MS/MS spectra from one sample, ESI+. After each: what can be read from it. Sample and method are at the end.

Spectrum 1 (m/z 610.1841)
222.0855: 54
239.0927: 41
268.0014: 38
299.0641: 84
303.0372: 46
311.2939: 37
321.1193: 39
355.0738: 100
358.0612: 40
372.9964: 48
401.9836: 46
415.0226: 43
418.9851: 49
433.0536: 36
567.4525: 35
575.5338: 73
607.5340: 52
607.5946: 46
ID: Likely siloxane background ion. A better scan would help confirm this. (p = 0.93). Eluted at 701 s.

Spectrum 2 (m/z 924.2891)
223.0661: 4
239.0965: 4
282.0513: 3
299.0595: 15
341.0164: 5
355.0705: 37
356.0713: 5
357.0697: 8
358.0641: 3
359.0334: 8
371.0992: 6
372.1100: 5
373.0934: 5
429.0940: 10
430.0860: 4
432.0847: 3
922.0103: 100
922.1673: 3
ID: Likely siloxane background ion. A better scan would help confirm this. (p = 0.93). Eluted at 704 s.

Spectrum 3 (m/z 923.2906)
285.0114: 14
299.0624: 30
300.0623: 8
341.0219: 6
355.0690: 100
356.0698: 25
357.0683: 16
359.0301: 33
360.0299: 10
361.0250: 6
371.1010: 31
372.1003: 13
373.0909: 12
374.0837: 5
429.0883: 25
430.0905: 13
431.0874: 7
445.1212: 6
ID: Likely siloxane background ion. (p = 0.95). Eluted at 707 s.

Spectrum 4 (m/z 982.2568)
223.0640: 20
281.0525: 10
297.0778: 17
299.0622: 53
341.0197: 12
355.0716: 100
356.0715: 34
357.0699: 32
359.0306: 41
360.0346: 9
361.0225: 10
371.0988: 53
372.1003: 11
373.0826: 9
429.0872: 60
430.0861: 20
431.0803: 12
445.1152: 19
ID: Likely siloxane background ion. (p = 0.95). Eluted at 708 s.

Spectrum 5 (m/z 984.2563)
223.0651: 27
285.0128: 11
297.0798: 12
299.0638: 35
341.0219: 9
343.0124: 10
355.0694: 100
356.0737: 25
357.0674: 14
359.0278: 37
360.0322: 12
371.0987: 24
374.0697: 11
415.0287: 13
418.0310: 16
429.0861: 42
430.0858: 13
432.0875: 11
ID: Likely siloxane background ion. (p = 0.95). Eluted at 712 s.

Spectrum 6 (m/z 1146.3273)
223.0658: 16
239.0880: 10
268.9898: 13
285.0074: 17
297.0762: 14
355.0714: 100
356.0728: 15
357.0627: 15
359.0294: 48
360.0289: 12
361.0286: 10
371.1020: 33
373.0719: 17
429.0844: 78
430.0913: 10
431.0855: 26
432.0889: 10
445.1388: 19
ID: Likely siloxane background ion. A better scan would help confirm this. (p = 0.93). Eluted at 719 s.

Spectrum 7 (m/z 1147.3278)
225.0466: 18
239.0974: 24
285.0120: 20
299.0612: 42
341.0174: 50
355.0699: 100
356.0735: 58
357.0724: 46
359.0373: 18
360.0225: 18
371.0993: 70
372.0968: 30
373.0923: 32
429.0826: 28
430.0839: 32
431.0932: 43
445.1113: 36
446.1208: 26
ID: Likely siloxane background ion. (p = 0.95). Eluted at 724 s.

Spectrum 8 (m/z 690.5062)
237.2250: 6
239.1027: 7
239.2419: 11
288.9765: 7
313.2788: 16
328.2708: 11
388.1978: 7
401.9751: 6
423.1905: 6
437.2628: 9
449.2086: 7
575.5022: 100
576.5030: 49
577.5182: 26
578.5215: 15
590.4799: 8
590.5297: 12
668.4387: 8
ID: Ion formula C37H73NO8P+; adduct and structure open. Eluted at 725 s.

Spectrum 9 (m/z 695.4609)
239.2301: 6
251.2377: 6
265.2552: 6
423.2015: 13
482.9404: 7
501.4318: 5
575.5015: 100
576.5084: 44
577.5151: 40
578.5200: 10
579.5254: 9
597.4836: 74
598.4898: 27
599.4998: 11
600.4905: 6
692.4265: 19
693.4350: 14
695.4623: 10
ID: Likely formula C37H69O8P ([M+Na]+, ion C37H69NaO8P+). Class: Glycerophospholipids. (p = 0.89). Eluted at 726 s.
Peak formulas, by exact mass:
  m/z 251.2377 C17H31O+
  m/z 501.4318 C33H57O3+ (loss of C4H12NaO5P)
  m/z 575.5015 C35H68NaO4+ (loss of C2HO4P)
  m/z 597.4836 C37H66NaO4+ (loss of H3PO4)
  m/z 599.4998 C37H68NaO4+ (loss of HO4P)
  m/z 695.4623 C37H69NaO8P+ (precursor)

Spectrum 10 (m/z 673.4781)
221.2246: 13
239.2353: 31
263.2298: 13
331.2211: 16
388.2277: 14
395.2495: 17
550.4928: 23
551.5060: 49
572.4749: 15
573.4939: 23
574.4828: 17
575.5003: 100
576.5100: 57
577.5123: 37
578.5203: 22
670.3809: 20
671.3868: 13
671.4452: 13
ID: Likely formula C37H69O8P ([M+H]+, ion C37H70O8P+). Eluted at 727 s.

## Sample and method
Acquired on: maXis
This injection: method: C18 reversed phase, ESI, maXis Q-TOF; run type: standard
Project: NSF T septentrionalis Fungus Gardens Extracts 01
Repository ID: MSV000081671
